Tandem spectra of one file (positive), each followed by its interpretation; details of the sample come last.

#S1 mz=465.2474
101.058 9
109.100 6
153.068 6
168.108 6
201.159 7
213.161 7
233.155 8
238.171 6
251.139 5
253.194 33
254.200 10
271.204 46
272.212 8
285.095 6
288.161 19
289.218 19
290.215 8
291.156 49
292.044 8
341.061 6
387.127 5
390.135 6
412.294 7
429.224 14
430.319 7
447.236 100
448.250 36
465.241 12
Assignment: Ion formula probably C25H37O8+. Confidence 0.66. Eluted at 3.1 min.
Peak formulas, by exact mass: 465.241 C25H37O8+ precursor; 447.236 C25H35O7+ (H2O lost); 429.224 C25H33O6+ (2 H2O lost); 291.156 C17H23O4+; 285.095 C13H17O7+; 271.204 C19H27O+; 253.194 C19H25+; 251.139 C18H19O+; 213.161 C16H21+; 153.068 C12H9+; 109.100 C8H13+; 101.058 C5H9O2+

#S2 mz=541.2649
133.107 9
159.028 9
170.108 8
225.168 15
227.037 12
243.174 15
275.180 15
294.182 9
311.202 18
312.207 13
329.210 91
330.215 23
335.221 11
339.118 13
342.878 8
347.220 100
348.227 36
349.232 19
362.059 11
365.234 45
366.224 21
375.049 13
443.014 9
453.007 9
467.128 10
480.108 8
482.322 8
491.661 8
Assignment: Ion C27H41O11+, likely [M+H]+ of C27H40O11; structure open. Confidence 0.72. Eluted at 3.1 min.
Candidates for C27H40O11 [M+H]+, with the chance of each: CC12CCC(OC3OC(C(=O)O)C(O)C(O)C3O)CC1CCC1C2C(=O)CC2(C)C1CCC2(O)C(=O)CO: 0.34; other: 0.66
Peak formulas, by exact mass: 349.232 C21H33O4+; 347.220 C21H31O4+; 335.221 C20H31O4+; 329.210 C21H29O3+; 311.202 C14H31O7+; 275.180 C21H23+; 243.174 C17H23O+; 227.037 C6H11O9+; 159.028 C6H7O5+

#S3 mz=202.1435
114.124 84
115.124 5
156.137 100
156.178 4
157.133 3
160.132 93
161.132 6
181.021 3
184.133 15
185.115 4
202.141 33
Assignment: Likely N-Acetylaminooctanoic acid, CCCCCCC(NC(C)=O)C(=O)O (C10H19NO3, [M+H]+). Confidence 0.71. Eluted at 3.1 min.
Candidates for C10H19NO3 [M+H]+, with the chance of each: N-Acetylaminooctanoic acid, CCCCCCC(NC(C)=O)C(=O)O: 0.71; other: 0.29
Peak formulas, by exact mass: 202.141 C10H20NO3+ precursor; 184.133 C10H18NO2+ (H2O lost); 160.132 C8H18NO2+ (C2H2O lost); 156.137 C9H18NO+ (CH2O2 lost)

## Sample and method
Organism: Homo sapiens
Acquired on: maXis
Run details: clinical group: healthy; material: urine
Study: DrugMetabolism
Keywords: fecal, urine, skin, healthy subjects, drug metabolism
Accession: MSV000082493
